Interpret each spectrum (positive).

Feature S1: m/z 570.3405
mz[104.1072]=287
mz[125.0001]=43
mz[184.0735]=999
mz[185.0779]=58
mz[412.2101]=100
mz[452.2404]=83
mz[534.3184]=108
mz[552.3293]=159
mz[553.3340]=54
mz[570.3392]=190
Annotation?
A weak lead: LPC 18:1;O3, C26H52NO10P, [M+H]+. Retention 4.6 min.
Annotated peaks: m/z 104.1072 C5H14NO+; m/z 125.0001 C2H6O4P+; m/z 184.0735 C5H15NO4P+; m/z 412.2101 C17H35NO8P+; m/z 452.2404 C20H39NO8P+; m/z 534.3184 C26H49NO8P+ loss of 2 H2O; m/z 552.3293 C26H51NO9P+ loss of H2O; m/z 570.3392 C26H53NO10P+ precursor

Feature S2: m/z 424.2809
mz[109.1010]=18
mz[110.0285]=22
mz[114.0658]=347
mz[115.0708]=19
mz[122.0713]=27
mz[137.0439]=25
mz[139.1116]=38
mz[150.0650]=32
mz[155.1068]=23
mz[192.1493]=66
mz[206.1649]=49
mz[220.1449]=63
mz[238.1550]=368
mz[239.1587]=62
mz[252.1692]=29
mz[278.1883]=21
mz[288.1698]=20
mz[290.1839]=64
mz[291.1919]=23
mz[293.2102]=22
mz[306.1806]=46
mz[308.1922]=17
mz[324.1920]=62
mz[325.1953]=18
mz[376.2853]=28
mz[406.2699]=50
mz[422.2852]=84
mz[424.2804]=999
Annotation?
Best ion formula, uncertain: C22H38N3O5+. Retention 4.7 min.
Annotated peaks: m/z 109.1010 C8H13+; m/z 114.0658 C4H8N3O+; m/z 122.0713 C6H8N3+; m/z 137.0439 C4H9O5+; m/z 139.1116 C9H15O+; m/z 155.1068 C9H15O2+; m/z 192.1493 C11H18N3+; m/z 206.1649 C12H20N3+; m/z 220.1449 C12H18N3O+; m/z 238.1550 C12H20N3O2+; m/z 291.1919 C13H27N2O5+; m/z 293.2102 C18H29O3+; m/z 306.1806 C16H24N3O3+; m/z 324.1920 C16H26N3O4+; m/z 406.2699 C22H36N3O4+ loss of H2O; m/z 424.2804 C22H38N3O5+ precursor

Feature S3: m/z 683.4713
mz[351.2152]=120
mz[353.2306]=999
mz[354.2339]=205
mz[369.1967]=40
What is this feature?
Best ion formula, uncertain: C36H68NaO10+. Retention 5.2 min.
Annotated peaks: m/z 353.2306 C18H34NaO5+

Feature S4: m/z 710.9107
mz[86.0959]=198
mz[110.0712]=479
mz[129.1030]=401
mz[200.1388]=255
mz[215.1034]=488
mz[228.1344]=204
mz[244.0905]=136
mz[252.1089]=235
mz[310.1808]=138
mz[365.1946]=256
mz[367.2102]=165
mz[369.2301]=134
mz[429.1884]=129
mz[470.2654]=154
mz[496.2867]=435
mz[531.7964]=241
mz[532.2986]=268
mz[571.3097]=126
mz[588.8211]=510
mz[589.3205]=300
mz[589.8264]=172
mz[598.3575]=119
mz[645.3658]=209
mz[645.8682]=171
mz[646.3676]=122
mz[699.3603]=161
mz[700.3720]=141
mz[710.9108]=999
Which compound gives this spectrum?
Low-mass fragments fit 110.0712 C5H8N3+, 86.0959 C5H12N+. Possible markers: 110.0712 (histidine immonium), 86.0959 (leucine or isoleucine immonium). Retention 4.6 min.

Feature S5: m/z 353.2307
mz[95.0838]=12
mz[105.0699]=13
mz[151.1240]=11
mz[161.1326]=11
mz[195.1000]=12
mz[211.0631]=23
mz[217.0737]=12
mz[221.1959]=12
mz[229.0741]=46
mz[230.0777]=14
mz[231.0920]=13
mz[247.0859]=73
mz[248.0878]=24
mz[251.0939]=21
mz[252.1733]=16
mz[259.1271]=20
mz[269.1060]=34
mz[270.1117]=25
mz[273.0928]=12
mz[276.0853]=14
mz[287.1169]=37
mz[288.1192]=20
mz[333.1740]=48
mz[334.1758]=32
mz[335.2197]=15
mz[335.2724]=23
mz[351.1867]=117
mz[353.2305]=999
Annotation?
Best ion formula, uncertain: C18H34NaO5+. This scan alone may not settle the call. Retention 5.2 min.

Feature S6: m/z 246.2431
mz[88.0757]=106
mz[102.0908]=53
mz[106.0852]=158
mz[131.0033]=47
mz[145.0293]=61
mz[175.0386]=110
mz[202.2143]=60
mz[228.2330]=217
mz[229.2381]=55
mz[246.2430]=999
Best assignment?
Ion formula C14H32NO2+; adduct and structure open. This scan alone may not settle the call. Retention 5.1 min.

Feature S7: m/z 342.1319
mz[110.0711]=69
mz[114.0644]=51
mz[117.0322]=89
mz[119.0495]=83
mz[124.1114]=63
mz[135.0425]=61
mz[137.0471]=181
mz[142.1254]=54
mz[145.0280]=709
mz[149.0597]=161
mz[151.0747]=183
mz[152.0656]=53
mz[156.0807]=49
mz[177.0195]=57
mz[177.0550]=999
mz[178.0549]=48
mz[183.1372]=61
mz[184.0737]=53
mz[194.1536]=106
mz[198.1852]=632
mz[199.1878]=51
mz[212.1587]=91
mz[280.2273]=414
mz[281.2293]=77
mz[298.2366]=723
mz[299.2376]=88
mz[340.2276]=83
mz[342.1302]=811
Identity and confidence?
Best ion formula, uncertain: C17H21NNaO5+. Retention 4.5 min.
Annotated peaks: m/z 119.0495 C8H7O+; m/z 124.1114 C8H14N+; m/z 135.0425 C6H8NaO2+; m/z 137.0471 C7H7NO2+•; m/z 145.0280 C9H5O2+; m/z 149.0597 C9H9O2+; m/z 151.0747 C9H11O2+; m/z 156.0807 C11H10N+; m/z 177.0550 C10H9O3+; m/z 183.1372 C11H19O2+; m/z 184.0737 C10H11NNaO+; m/z 342.1302 C17H21NNaO5+ precursor

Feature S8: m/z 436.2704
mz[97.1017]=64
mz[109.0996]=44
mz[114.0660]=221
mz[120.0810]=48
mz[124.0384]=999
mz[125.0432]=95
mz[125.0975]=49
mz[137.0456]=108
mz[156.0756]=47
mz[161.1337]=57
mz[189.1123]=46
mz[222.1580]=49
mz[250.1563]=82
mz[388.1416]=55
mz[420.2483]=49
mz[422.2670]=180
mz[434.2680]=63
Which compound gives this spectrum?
Low-mass fragments fit 137.0456 C5H5N4O+, 114.0660 C4H8N3O+, 97.1017 C7H13+. Retention 4.8 min.

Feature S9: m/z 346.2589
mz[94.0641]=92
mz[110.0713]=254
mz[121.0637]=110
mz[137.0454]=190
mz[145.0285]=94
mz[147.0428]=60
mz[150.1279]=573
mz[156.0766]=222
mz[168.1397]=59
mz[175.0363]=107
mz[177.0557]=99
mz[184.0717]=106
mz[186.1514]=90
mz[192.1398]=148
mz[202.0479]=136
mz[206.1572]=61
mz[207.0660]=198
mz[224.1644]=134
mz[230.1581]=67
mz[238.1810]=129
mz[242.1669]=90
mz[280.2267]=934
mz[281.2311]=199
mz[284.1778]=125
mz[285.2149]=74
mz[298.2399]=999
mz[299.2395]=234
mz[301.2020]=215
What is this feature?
Best ion formula, uncertain: C18H36NO5+. The call may need more than this one scan. Retention 4.6 min.

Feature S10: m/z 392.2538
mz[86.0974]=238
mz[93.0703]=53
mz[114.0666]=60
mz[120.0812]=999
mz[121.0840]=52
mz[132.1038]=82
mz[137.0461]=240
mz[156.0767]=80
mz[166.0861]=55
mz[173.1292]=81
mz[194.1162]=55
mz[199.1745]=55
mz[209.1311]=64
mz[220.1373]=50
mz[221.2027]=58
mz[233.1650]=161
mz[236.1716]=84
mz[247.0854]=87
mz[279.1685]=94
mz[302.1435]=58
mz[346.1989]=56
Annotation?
Tentatively Phe-Leu-Leu, CC(C)CC(NC(=O)C(CC(C)C)NC(=O)C(N)Cc1ccccc1)C(=O)O or a related isomer (C21H33N3O4, [M+H]+). Likely class: Polypeptides. This scan alone may not settle the call. Retention 4.3 min.
Annotated peaks: m/z 93.0703 C7H9+; m/z 114.0666 C4H8N3O+; m/z 120.0812 C8H10N+; m/z 137.0461 C7H7NO2+•; m/z 156.0767 C6H10N3O2+; m/z 166.0861 C9H12NO2+; m/z 173.1292 C8H17N2O2+; m/z 233.1650 C14H21N2O+
Chance of each structure for C21H33N3O4 [M+H]+: Phe-Leu-Leu, CC(C)CC(NC(=O)C(CC(C)C)NC(=O)C(N)Cc1ccccc1)C(=O)O: 0.27; Phe-Leu-Ile, CCC(C)C(NC(=O)C(CC(C)C)NC(=O)C(N)Cc1ccccc1)C(=O)O: 0.11; Phe-Ile-Leu, CCC(C)C(NC(=O)C(N)Cc1ccccc1)C(=O)NC(CC(C)C)C(=O)O: 0.07; Phe-Ile-Ile, CCC(C)C(NC(=O)C(NC(=O)C(N)Cc1ccccc1)C(C)CC)C(=O)O: 0.04; not listed: 0.51

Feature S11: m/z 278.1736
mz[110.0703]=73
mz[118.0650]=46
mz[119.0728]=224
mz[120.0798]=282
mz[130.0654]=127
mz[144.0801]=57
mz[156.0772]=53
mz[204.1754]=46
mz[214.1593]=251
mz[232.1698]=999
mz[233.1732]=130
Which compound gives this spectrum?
Low-mass fragments fit 144.0801 C10H10N+, 130.0654 C9H8N+. Retention 4.4 min.

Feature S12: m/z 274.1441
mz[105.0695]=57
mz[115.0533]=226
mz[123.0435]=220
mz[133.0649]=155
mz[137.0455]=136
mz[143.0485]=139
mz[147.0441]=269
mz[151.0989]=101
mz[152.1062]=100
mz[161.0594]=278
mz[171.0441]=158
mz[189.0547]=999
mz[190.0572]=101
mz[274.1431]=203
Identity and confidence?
Tentatively O=C(C=CC=Cc1ccc(O)c(O)c1)N1CCCCC1 (C16H19NO3, [M+H]+). Retention 4.8 min.
Annotated peaks: m/z 105.0695 C8H9+; m/z 115.0533 C9H7+; m/z 123.0435 C7H7O2+; m/z 133.0649 C9H9O+; m/z 143.0485 C10H7O+; m/z 147.0441 C9H7O2+; m/z 151.0989 C9H13NO+•; m/z 152.1062 C9H14NO+; m/z 161.0594 C10H9O2+; m/z 171.0441 C11H7O2+; m/z 189.0547 C11H9O3+ loss of C5H11N; m/z 274.1431 C16H20NO3+ precursor
Chance of each structure for C16H19NO3 [M+H]+: O=C(C=CC=Cc1ccc(O)c(O)c1)N1CCCCC1: 0.65; O=C(C=CC=Cc1cccc(O)c1O)N1CCCCC1 (in silico): 0.03; not listed: 0.32

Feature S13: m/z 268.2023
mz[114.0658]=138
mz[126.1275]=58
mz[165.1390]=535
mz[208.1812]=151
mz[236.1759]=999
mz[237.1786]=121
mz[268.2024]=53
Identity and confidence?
Ion C14H26N3O2+, likely [M+H]+ of C14H25N3O2; structure open. Retention 4.9 min.
Annotated peaks: m/z 114.0658 C4H8N3O+; m/z 126.1275 C8H16N+; m/z 165.1390 C10H17N2+; m/z 208.1812 C12H22N3+ loss of C2H4O2; m/z 236.1759 C13H22N3O+ loss of CH4O; m/z 268.2024 C14H26N3O2+ precursor

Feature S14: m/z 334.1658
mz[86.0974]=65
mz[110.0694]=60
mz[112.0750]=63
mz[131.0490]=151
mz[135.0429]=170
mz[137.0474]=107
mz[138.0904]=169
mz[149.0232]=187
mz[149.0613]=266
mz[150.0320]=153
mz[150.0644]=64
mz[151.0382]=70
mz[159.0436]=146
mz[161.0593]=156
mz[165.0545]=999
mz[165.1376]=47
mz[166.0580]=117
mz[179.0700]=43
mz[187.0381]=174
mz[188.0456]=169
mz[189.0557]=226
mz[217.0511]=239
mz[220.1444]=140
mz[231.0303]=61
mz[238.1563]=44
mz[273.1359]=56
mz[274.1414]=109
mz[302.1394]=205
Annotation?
Tentatively COC(c1ccc2c(c1)OCO2)C(O)C=CC(=O)N1CCCCC1 (C18H23NO5, [M+H]+). Retention 4.9 min.
Annotated peaks: m/z 86.0974 C5H12N+; m/z 112.0750 C6H10NO+; m/z 131.0490 C9H7O+; m/z 137.0474 C7H7NO2+•; m/z 138.0904 C8H12NO+; m/z 149.0232 C8H5O3+; m/z 150.0320 C8H6O3+•; m/z 159.0436 C10H7O2+; m/z 161.0593 C10H9O2+; m/z 165.0545 C9H9O3+; m/z 179.0700 C10H11O3+; m/z 187.0381 C11H7O3+; m/z 302.1394 C17H20NO4+ loss of CH4O
Chance of each structure for C18H23NO5 [M+H]+: COC(c1ccc2c(c1)OCO2)C(O)C=CC(=O)N1CCCCC1: 0.54; not listed: 0.46

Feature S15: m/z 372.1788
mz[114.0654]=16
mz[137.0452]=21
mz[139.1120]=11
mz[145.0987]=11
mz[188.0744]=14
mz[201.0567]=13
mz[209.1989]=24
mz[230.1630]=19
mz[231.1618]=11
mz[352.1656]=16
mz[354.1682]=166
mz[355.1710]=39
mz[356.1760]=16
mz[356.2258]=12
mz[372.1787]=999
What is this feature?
Best ion formula, uncertain: C19H27NNaO5+. Retention 4.8 min.
Annotated peaks: m/z 137.0452 C4H9O5+; m/z 139.1120 C9H15O+; m/z 354.1682 C19H25NNaO4+ loss of H2O; m/z 372.1787 C19H27NNaO5+ precursor

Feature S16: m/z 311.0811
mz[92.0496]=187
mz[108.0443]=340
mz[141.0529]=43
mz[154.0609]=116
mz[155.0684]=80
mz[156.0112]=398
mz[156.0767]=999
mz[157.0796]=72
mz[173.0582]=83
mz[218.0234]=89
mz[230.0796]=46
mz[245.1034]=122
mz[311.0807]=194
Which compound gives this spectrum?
Likely Sulfadimethoxine, COc1cc(NS(=O)(=O)c2ccc(N)cc2)nc(OC)n1 (C12H14N4O4S, [M+H]+). Retention 4.4 min.
Annotated peaks: m/z 92.0496 C6H6N+; m/z 108.0443 C6H6NO+; m/z 154.0609 C6H8N3O2+; m/z 156.0112 C6H6NO2S+; m/z 156.0767 C6H10N3O2+; m/z 218.0234 C6H8N3O4S+ loss of C6H7N; m/z 245.1034 C12H13N4O2+ loss of H2O2S; m/z 311.0807 C12H15N4O4S+ precursor
Chance of each structure for C12H14N4O4S [M+H]+: Sulfadimethoxine, COc1cc(NS(=O)(=O)c2ccc(N)cc2)nc(OC)n1: 0.79; sulphamoprine, COc1cc(OC)nc(NS(=O)(=O)c2ccc(N)cc2)n1: 0.09; Sulfadoxine, COc1ncnc(NS(=O)(=O)c2ccc(N)cc2)c1OC: 0.05; not listed: 0.07

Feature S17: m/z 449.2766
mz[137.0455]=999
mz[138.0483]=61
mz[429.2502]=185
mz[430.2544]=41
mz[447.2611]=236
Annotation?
Low-mass fragments fit 137.0455 C5H5N4O+. Formula candidates: C23H37N4O5+, score 0.20. Retention 5.0 min.

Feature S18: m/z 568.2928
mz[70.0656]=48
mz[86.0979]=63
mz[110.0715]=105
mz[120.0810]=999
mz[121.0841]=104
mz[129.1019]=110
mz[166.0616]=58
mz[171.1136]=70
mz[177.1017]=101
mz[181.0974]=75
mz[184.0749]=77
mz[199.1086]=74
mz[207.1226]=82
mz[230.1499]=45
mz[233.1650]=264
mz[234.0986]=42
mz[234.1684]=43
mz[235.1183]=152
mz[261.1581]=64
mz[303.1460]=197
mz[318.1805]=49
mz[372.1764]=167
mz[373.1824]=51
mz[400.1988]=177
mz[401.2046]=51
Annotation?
Best ion formula, uncertain: C29H46NO8S+. The call may need more than this one scan. Retention 4.7 min.
Annotated peaks: m/z 70.0656 C4H8N+; m/z 120.0810 C8H10N+; m/z 184.0749 C12H10NO+; m/z 207.1226 C9H19O5+; m/z 235.1183 C10H19O6+; m/z 303.1460 C17H21NO4+•; m/z 400.1988 C16H34NO8S+

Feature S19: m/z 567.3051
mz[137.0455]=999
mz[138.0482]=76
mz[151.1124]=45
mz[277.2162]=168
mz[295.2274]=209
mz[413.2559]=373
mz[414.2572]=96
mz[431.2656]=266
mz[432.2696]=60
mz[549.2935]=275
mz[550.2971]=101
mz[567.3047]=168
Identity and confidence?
Losses from the precursor: H2O to 549.2935. Low-mass fragments fit 137.0455 C5H5N4O+. Retention 4.9 min.

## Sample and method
Source given for the study: food metagenome
MS platform: maXis
Sample: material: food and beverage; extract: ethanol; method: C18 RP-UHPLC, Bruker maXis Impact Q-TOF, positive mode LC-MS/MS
Data set: Global Foodomics dataset 3500
